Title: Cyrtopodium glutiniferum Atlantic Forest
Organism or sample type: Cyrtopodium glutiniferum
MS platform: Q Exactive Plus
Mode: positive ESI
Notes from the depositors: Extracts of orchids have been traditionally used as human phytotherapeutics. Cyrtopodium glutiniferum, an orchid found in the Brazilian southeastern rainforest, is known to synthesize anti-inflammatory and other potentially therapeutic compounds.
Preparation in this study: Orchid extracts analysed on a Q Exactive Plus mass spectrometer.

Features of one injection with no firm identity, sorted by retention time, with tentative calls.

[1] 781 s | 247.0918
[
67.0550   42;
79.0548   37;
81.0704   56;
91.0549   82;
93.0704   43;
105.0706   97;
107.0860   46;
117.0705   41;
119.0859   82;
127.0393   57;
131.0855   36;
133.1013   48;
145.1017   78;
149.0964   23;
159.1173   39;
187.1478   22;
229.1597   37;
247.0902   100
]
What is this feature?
By mass alone: 119.0859 C9H11+, 105.0706 C8H9+, 91.0549 C7H7+. Often a marker: 91.0549 (benzyl or tropylium); isomers are possible.

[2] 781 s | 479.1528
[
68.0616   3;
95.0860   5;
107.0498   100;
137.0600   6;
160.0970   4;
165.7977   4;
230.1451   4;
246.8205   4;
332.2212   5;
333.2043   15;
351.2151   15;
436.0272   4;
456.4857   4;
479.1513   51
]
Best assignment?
By mass alone: 107.0498 C7H7O+, 95.0860 C7H11+.

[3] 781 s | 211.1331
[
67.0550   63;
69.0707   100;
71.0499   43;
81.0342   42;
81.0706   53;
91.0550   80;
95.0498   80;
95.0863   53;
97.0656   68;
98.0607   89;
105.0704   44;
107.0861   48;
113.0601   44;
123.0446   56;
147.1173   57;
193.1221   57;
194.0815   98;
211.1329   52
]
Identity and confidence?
Mass differences fit H2O to 193.1221, CH2O2 + H2O to 147.1173. Likely formula C12H18O3 ([M+H]+, ion C12H19O3+). (p = 0.72)

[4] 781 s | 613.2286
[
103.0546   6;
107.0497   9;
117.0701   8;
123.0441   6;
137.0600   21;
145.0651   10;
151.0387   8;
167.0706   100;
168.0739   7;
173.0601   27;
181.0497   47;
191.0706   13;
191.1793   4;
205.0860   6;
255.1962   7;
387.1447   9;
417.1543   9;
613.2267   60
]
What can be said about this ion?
By mass alone: 117.0701 C9H9+, 107.0497 C7H7O+, 103.0546 C8H7+. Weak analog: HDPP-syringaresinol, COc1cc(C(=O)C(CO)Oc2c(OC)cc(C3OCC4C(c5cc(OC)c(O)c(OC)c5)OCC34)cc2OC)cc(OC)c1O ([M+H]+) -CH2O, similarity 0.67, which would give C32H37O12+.

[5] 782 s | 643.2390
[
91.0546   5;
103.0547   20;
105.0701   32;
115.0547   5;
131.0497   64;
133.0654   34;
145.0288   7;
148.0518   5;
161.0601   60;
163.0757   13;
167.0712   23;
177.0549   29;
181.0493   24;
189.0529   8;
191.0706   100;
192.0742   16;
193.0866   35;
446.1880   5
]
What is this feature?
Likely formula C33H38O13 ([M+H]+, ion C33H39O13+). (p = 0.83)

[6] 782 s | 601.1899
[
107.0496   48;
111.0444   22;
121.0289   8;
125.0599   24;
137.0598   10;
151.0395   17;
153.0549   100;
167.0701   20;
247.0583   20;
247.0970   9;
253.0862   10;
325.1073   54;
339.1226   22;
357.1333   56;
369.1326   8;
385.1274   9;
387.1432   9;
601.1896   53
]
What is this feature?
Likely formula C28H34O13 ([M+Na]+, ion C28H34NaO13+). This scan alone may not settle the call. (p = 0.87)

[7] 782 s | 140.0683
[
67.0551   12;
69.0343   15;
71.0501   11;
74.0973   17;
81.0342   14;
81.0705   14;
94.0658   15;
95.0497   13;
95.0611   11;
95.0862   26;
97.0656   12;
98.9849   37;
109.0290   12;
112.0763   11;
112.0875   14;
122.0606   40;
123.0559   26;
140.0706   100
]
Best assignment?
By mass alone: 95.0611 C5H7N2+.

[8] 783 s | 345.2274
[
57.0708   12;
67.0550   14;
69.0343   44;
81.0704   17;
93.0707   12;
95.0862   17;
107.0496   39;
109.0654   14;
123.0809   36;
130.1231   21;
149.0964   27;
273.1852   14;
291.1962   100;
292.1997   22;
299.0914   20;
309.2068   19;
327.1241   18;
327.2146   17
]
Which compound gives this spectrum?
Mass differences fit 2 H2O to 309.2068, 3 H2O to 291.1962. Likely formula C18H32O6 ([M+H]+, ion C18H33O6+). This scan alone may not settle the call. (p = 0.73)

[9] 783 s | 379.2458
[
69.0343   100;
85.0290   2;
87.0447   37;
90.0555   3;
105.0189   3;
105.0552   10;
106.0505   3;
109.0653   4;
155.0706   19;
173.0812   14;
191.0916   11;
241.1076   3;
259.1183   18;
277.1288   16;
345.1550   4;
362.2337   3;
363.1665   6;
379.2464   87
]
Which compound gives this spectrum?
By mass alone: 155.0706 C8H11O3+, 87.0447 C4H7O2+, 69.0343 C4H5O+.

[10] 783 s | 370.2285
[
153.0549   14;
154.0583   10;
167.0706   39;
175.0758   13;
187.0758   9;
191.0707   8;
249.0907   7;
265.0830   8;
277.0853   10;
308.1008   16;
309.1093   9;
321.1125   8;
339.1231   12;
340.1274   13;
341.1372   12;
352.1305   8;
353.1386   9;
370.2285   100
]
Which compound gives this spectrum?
By mass alone: 153.0549 C8H9O3+.

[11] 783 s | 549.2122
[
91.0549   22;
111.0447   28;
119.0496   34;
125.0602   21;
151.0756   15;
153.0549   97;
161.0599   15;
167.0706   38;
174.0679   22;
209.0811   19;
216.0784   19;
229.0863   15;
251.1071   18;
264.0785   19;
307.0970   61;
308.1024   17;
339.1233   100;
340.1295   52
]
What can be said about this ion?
Tentative composition C31H33O9+. (p = 0.74)

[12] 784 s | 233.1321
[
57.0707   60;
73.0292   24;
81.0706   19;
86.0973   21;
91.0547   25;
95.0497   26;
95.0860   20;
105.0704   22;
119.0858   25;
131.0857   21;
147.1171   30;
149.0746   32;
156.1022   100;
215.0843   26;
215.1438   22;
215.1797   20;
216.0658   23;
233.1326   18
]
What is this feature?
Likely formula C10H20N2O2S ([M+H]+, ion C10H21N2O2S+). (p = 0.77).
Candidates for C10H20N2O2S [M+H]+, with the chance of each: 0.10 CCC(C)C(=O)NCCC(=O)NCCS (in silico); 0.90 not listed

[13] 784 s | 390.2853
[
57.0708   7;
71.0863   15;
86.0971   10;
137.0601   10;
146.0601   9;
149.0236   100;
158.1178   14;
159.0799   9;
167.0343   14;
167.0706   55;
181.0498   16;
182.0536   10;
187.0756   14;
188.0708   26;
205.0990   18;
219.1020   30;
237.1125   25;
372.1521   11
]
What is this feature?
Tentative composition C20H40NO6+. This spectrum alone may not be enough to confirm it. (p = 0.52)

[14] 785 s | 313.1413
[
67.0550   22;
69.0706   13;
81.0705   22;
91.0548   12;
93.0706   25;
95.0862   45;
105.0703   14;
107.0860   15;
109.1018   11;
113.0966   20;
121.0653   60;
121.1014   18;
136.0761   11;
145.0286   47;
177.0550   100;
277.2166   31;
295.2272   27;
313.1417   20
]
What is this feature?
By mass alone: 121.0653 C8H9O+, 95.0862 C7H11+, 93.0706 C7H9+. Formula candidates: C12H26O7P+ (score 0.30, explains 85%).

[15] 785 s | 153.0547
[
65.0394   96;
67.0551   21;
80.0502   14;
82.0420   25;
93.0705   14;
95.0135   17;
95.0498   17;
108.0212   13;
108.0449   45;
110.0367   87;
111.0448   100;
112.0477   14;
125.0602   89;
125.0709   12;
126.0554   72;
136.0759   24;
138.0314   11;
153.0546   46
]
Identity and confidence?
Mass differences fit CO to 125.0602, C2H2O to 111.0448, C3H2O3 to 67.0551. Likely formula C8H8O3 ([M+H]+, ion C8H9O3+). (p = 0.74)

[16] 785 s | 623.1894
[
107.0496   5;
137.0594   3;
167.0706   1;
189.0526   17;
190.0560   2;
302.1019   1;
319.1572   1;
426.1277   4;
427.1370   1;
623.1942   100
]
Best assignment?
Likely formula C31H36O11 ([M+K]+, ion C31H36KO11+). Another ion of the same compound would help confirm this. (p = 0.78)

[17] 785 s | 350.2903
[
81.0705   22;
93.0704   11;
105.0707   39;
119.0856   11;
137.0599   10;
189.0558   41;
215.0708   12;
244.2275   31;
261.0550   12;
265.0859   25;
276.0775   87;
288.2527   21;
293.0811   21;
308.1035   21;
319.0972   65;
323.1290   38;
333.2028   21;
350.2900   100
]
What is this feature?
Ion formula C18H40NO5+; adduct and structure open. This scan alone may not settle the call.

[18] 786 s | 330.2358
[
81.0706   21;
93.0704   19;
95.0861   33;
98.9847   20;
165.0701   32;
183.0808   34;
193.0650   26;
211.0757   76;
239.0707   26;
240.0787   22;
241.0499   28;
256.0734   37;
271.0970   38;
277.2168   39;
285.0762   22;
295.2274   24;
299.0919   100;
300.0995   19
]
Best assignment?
By mass alone: 95.0861 C7H11+, 93.0704 C7H9+, 81.0706 C6H9+.

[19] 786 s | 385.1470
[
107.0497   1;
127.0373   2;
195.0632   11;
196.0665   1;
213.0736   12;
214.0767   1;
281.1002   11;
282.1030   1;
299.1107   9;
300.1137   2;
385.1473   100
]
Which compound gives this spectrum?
Likely CC(O)CC(=O)OC(C)CC(=O)OC(C)CC(=O)OC(C)CC(=O)O (C16H26O9, [M+Na]+). (p = 0.78).
Candidates for C16H26O9 [M+Na]+, with the chance of each: 0.78 CC(O)CC(=O)OC(C)CC(=O)OC(C)CC(=O)OC(C)CC(=O)O; 0.22 not listed

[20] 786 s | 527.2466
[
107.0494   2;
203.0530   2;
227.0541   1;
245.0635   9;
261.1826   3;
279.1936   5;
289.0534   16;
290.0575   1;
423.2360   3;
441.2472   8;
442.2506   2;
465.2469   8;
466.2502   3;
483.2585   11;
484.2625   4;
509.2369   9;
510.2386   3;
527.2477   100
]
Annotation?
Mass differences fit H2O to 509.2369, CO2 to 483.2585, C3H2O3 to 441.2472. Likely formula C24H40O11 ([M+Na]+, ion C24H40NaO11+). (p = 0.70)

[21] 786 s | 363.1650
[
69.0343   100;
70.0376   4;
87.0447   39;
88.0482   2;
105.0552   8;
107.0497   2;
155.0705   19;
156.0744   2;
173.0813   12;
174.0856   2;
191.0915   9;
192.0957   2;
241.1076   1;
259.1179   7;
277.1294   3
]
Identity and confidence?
Likely CC(O)CC(=O)OC(C)CC(=O)OC(C)CC(=O)OC(C)CC(=O)O (C16H26O9, [M+H]+). (p = 0.72).
Candidates for C16H26O9 [M+H]+, with the chance of each: 0.72 CC(O)CC(=O)OC(C)CC(=O)OC(C)CC(=O)OC(C)CC(=O)O; 0.28 not listed

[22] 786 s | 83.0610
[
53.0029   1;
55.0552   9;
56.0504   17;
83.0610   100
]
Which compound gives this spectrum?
Mass differences fit HCN to 56.0504. Likely formula C4H6N2 ([M+H]+, ion C4H7N2+). (p = 0.73).
Candidates for C4H6N2 [M+H]+, with the chance of each: 0.12 Fomepizole, Cc1cn[nH]c1; 0.06 4-methylimidazole, Cc1cnc[nH]1; 0.05 1-Methylimidazole, Cn1ccnc1; 0.04 2-Methylimidazole, Cc1ncc[nH]1; 0.73 not listed

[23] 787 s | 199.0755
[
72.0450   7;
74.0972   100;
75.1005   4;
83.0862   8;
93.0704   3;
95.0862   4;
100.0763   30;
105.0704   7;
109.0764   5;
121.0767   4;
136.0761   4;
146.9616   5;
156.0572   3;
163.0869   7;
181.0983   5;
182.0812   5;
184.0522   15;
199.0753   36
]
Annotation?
Ion formula C13H11O2+; adduct and structure open. Another ion of the same compound would help confirm this. Much of the strong signal is not assigned to this ion.

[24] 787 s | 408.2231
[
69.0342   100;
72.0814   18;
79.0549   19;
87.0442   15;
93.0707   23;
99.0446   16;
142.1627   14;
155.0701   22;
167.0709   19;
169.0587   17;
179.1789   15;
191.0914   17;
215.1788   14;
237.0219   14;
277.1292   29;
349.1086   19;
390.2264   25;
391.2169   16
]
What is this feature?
Likely formula C18H30O9 ([M+NH4]+, ion C18H34NO9+). This scan alone may not settle the call. (p = 0.89).
Candidates for C18H30O9 [M+NH4]+, with the chance of each: 0.19 CCOC(=O)CC(C)OC(=O)CC(C)OC(=O)CC(C)OC(=O)CC(C)O (in silico); 0.81 not listed

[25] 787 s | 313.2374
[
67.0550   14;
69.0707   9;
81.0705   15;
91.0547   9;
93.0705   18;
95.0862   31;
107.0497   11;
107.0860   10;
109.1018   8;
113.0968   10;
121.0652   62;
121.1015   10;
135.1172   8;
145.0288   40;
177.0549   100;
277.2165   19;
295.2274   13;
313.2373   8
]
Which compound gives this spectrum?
Mass differences fit H2O to 295.2274, 2 H2O to 277.2165. Ion formula C18H33O4+; adduct and structure open. (p = 0.98)
